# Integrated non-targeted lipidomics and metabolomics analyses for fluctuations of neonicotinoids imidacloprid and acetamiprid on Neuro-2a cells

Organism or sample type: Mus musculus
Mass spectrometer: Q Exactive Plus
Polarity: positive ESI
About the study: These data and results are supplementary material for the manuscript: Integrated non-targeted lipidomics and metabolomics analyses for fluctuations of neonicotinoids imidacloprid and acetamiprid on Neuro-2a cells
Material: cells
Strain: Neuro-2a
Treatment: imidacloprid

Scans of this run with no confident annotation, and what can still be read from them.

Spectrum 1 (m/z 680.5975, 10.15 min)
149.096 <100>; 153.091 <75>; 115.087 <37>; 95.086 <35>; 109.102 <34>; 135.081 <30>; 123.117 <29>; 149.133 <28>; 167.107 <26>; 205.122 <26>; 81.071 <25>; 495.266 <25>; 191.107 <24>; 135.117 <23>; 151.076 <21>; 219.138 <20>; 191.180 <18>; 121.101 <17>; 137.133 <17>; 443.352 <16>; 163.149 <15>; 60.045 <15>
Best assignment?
By mass alone: 163.149 C12H19+, 149.133 C11H17+, 137.133 C10H17+, 135.117 C10H15+, 121.101 C9H13+, 115.087 C5H11N2O+, 109.102 C8H13+, 95.086 C7H11+, 81.071 C6H9+, 60.045 C2H6NO+.

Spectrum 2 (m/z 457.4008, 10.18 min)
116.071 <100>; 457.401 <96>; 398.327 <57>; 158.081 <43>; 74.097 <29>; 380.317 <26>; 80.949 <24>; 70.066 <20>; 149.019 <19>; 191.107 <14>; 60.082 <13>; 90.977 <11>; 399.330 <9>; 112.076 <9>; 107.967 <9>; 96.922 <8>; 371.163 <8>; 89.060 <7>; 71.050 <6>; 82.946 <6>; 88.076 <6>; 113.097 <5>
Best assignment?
Candidate ion formulas, none certain: C26H53N2O4+ 0.30. By mass alone: 116.071 C5H10NO2+, 113.097 C7H13O+, 112.076 C6H10NO+, 89.060 C4H9O2+, 88.076 C4H10NO+, 74.097 C4H12N+, 71.050 C4H7O+, 70.066 C4H8N+, 60.082 C3H10N+. Commonly read as 70.066 (proline immonium), though other structures fit.

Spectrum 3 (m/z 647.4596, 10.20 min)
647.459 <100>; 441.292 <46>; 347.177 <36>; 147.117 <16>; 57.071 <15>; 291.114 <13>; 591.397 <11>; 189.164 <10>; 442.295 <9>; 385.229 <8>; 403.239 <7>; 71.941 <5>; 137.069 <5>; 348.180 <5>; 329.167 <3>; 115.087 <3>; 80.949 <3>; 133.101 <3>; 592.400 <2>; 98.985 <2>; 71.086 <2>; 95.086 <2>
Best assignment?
[M+H]+ of C42H63O3P; best candidate, uncertain: Irgafos 168, CC(C)(C)c1ccc(OP(Oc2ccc(C(C)(C)C)cc2C(C)(C)C)Oc2ccc(C(C)(C)C)cc2C(C)(C)C)c(C(C)(C)C)c1.
Assigned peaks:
- 57.071 C4H9+
- 71.086 C5H11+
- 95.086 C7H11+
- 133.101 C10H13+
- 147.117 C11H15+
- 189.164 C14H21+
- 291.114 C16H20O3P+
- 347.177 C20H28O3P+
- 591.397 C38H56O3P+
- 647.459 precursor
Structure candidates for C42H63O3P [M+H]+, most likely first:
- Irgafos 168, CC(C)(C)c1ccc(OP(Oc2ccc(C(C)(C)C)cc2C(C)(C)C)Oc2ccc(C(C)(C)C)cc2C(C)(C)C)c(C(C)(C)C)c1 (0.59)
- tris(3,5-ditert-butylphenyl) phosphite, CC(C)(C)c1cc(OP(Oc2cc(C(C)(C)C)cc(C(C)(C)C)c2)Oc2cc(C(C)(C)C)cc(C(C)(C)C)c2)cc(C(C)(C)C)c1 (0.07)
- something else (0.34)

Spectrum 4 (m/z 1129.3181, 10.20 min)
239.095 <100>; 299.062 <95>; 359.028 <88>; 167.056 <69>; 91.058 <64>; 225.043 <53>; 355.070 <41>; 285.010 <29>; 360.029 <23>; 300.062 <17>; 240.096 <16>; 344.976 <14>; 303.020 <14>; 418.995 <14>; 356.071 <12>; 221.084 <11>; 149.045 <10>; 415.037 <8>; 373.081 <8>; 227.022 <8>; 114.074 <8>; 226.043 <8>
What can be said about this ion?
Likely siloxane background ion.

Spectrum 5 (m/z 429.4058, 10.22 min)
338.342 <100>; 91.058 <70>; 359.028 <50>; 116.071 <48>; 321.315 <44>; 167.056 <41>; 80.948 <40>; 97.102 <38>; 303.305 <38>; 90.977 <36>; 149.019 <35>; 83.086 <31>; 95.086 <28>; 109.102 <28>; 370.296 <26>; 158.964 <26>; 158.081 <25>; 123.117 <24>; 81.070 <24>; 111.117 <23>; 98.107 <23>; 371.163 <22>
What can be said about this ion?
Likely siloxane background ion. A better scan would help confirm this.

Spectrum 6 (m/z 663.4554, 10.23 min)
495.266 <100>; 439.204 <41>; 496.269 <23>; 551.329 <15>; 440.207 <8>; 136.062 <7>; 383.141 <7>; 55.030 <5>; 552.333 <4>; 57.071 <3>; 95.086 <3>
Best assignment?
[M+H]+ of C42H63O4P, probably Tris(2,4-di-tert-butylphenyl)phosphate, CC(C)(C)c1ccc(OP(=O)(Oc2ccc(C(C)(C)C)cc2C(C)(C)C)Oc2ccc(C(C)(C)C)cc2C(C)(C)C)c(C(C)(C)C)c1. Likely class: Organic phosphoric acids and derivatives.
Assigned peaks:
- 383.141 C22H24O4P+
- 439.204 C26H32O4P+
- 495.266 C30H40O4P+
- 551.329 C34H48O4P+
Structure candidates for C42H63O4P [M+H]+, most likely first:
- Tris(2,4-di-tert-butylphenyl)phosphate, CC(C)(C)c1ccc(OP(=O)(Oc2ccc(C(C)(C)C)cc2C(C)(C)C)Oc2ccc(C(C)(C)C)cc2C(C)(C)C)c(C(C)(C)C)c1 (0.81)
- something else (0.19)

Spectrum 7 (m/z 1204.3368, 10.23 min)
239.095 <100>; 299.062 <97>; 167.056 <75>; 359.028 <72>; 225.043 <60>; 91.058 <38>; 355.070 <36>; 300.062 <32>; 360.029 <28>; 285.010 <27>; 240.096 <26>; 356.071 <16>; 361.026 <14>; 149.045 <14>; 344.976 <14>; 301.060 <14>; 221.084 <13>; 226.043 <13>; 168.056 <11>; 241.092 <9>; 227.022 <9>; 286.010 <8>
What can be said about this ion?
Likely siloxane background ion.

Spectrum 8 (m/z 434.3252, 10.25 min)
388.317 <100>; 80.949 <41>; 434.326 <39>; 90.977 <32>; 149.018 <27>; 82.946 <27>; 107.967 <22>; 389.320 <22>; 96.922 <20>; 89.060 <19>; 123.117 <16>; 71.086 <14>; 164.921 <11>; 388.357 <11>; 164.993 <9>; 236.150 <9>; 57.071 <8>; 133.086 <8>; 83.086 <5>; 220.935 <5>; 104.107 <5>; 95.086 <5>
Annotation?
By mass alone: 104.107 C5H14NO+, 89.060 C4H9O2+, 83.086 C6H11+, 71.086 C5H11+, 57.071 C4H9+. Commonly read as 89.060 (polyethylene glycol unit), though other structures fit.

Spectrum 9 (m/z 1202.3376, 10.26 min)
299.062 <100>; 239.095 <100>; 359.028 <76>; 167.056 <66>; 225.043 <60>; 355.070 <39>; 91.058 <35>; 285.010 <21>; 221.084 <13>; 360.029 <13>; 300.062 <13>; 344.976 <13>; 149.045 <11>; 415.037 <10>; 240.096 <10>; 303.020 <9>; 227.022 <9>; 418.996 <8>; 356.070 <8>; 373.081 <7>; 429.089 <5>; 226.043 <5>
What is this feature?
Likely siloxane background ion.

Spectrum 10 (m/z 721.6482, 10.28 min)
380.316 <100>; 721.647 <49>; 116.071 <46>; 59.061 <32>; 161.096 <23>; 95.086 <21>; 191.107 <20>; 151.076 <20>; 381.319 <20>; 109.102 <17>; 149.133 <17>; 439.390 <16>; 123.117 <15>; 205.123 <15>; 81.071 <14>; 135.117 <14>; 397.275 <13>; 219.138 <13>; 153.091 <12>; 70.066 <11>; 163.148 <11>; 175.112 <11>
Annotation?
By mass alone: 163.148 C12H19+, 149.133 C11H17+, 135.117 C10H15+, 116.071 C5H10NO2+, 109.102 C8H13+, 95.086 C7H11+, 81.071 C6H9+, 70.066 C4H8N+, 59.061 C2H7N2+.

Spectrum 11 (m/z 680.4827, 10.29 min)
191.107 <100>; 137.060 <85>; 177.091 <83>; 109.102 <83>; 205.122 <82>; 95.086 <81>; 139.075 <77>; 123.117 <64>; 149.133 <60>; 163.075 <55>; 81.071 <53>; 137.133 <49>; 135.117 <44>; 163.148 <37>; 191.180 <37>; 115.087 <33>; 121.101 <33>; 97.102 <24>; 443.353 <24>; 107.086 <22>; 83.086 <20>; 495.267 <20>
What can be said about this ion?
By mass alone: 163.148 C12H19+, 149.133 C11H17+, 137.133 C10H17+, 135.117 C10H15+, 121.101 C9H13+, 115.087 C5H11N2O+, 109.102 C8H13+, 107.086 C8H11+, 97.102 C7H13+, 95.086 C7H11+, 83.086 C6H11+, 81.071 C6H9+.

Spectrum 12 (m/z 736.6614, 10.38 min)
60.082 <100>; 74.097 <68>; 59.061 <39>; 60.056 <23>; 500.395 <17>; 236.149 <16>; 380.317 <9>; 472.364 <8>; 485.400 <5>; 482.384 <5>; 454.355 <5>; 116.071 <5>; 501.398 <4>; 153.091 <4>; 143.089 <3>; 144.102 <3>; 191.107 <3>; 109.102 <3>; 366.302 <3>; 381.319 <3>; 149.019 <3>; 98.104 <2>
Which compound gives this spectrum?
By mass alone: 74.097 C4H12N+, 60.082 C3H10N+, 59.061 C2H7N2+.

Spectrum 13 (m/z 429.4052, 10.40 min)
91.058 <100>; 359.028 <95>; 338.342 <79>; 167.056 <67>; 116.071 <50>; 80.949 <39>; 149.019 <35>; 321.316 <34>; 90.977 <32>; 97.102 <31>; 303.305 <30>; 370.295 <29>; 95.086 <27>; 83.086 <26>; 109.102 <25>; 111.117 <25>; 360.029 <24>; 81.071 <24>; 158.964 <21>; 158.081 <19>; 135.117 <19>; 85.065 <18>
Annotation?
By mass alone: 135.117 C10H15+, 116.071 C5H10NO2+, 111.117 C8H15+, 109.102 C8H13+, 97.102 C7H13+, 95.086 C7H11+, 85.065 C5H9O+, 83.086 C6H11+, 81.071 C6H9+.

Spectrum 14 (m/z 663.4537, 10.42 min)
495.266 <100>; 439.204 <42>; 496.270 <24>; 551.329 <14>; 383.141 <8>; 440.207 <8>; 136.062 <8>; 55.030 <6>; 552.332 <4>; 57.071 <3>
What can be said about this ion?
[M+H]+ of C42H63O4P, probably Tris(2,4-di-tert-butylphenyl)phosphate, CC(C)(C)c1ccc(OP(=O)(Oc2ccc(C(C)(C)C)cc2C(C)(C)C)Oc2ccc(C(C)(C)C)cc2C(C)(C)C)c(C(C)(C)C)c1. Likely class: Organic phosphoric acids and derivatives.
Assigned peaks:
- 383.141 C22H24O4P+
- 439.204 C26H32O4P+
- 495.266 C30H40O4P+
- 551.329 C34H48O4P+
Structure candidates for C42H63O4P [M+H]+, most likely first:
- Tris(2,4-di-tert-butylphenyl)phosphate, CC(C)(C)c1ccc(OP(=O)(Oc2ccc(C(C)(C)C)cc2C(C)(C)C)Oc2ccc(C(C)(C)C)cc2C(C)(C)C)c(C(C)(C)C)c1 (0.81)
- something else (0.19)

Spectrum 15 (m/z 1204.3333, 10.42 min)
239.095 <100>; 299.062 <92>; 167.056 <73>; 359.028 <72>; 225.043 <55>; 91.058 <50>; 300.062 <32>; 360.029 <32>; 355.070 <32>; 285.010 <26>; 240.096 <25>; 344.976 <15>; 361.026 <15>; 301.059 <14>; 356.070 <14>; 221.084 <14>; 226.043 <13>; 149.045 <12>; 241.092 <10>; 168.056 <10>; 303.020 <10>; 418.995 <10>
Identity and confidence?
Likely siloxane background ion.
